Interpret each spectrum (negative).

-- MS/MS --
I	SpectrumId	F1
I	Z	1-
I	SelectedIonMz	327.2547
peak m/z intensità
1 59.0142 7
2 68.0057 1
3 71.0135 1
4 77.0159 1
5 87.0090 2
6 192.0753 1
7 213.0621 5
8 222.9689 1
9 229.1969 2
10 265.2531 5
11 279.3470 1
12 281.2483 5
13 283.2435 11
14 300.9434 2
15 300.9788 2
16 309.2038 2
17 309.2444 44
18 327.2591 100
Formula candidates: C19H35O4-, score 0.95. Assuming C19H35O4-: assigned ions: 309.2444 C19H33O3-, 281.2483 C18H33O2-, 265.2531 C18H33O-, 229.1969 C17H25-, 87.0090 C3H3O3-, 59.0142 C2H3O2-. Neutral losses: H2O to 309.2444, CH2O2 to 281.2483. RT = 4.2 min Collision energy 28.

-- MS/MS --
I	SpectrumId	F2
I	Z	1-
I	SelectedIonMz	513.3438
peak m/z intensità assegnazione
1 57.0349 48 C3H5O-
2 59.0142 100 C2H3O2-
3 64.0160 35
4 87.0089 55 C3H3O3-
5 112.9863 86
6 168.8998 38
7 199.0981 46 C10H15O4-
8 300.9637 51
Tentative composition C28H49O8-. Confidence 0.51. The spectrum may be mixed. RT = 4.2 min Collision energy 28.

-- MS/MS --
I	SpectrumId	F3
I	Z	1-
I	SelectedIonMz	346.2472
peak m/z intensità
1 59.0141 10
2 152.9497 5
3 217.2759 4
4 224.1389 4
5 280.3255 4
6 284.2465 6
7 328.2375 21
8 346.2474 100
Neutral losses: H2O to 328.2375. Small ions: 59.0141 C2H3O2-. RT = 4.2 min Collision energy 28.

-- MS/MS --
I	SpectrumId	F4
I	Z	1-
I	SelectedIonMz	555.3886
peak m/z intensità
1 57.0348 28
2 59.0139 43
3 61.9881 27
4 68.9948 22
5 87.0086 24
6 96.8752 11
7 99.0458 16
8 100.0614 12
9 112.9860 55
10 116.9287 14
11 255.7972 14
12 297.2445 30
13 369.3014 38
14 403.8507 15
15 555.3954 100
Small ions: 99.0458 C5H7O2-, 87.0086 C3H3O3-, 59.0139 C2H3O2-, 57.0348 C3H5O-. RT = 4.1 min Collision energy 28.

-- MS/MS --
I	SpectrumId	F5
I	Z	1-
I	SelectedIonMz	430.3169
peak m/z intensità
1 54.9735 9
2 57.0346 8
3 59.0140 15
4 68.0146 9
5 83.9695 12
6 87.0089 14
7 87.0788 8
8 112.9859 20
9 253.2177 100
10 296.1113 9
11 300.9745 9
Formula candidates: C23H44NO6-, score 0.47. Small ions: 87.0089 C3H3O3-, 68.0146 C3H2NO-, 59.0140 C2H3O2-, 57.0346 C3H5O-. RT = 4.3 min Collision energy 28.

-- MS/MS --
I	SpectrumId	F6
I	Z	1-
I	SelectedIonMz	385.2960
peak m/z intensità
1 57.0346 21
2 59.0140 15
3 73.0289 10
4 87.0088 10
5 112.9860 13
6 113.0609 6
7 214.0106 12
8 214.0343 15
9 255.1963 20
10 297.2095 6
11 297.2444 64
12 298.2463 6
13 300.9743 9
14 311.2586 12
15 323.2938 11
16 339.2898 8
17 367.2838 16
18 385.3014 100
Formula candidates: C22H41O5-, score 0.94. Assuming C22H41O5-: assigned ions: 339.2898 C21H39O3-, 311.2586 C19H35O3-, 297.2444 C18H33O3-, 255.1963 C15H27O3-, 113.0609 C6H9O2-, 87.0088 C3H3O3-, 73.0289 C3H5O2-, 59.0140 C2H3O2-, 57.0346 C3H5O-. The spectrum may be mixed. RT = 4.3 min Collision energy 28.

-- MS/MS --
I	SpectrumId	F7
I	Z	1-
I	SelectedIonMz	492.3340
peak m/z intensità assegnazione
1 55.0672 10
2 61.9881 19
3 97.0661 11 C6H9O-
4 222.2324 12
5 303.2335 100 C20H31O2- (C8H15NO4 lost)
6 402.0163 12
7 433.1848 12
Tentative composition C28H46NO6-. Confidence 0.89. RT = 4.3 min Collision energy 28.

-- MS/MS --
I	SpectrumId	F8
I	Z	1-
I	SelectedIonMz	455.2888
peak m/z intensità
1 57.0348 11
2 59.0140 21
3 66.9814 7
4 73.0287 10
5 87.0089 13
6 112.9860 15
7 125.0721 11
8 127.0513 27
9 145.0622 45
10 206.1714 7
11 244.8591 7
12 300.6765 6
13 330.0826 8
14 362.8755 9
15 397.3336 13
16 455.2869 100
Small ions: 145.0622 C5H9N2O3-, 127.0513 C5H7N2O2-, 125.0721 C6H9N2O-, 87.0089 C3H3O3-, 59.0140 C2H3O2-, 57.0348 C3H5O-. The spectrum may be mixed. RT = 4.3 min Collision energy 28.

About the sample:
Organism: Mus musculus
Instrument: Thermo Q Exactive HF hybrid Orbitrap
Study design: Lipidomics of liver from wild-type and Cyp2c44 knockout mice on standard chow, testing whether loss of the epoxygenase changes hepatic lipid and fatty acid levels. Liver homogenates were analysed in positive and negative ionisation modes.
Medium: standard chow diet
Material: liver
Study: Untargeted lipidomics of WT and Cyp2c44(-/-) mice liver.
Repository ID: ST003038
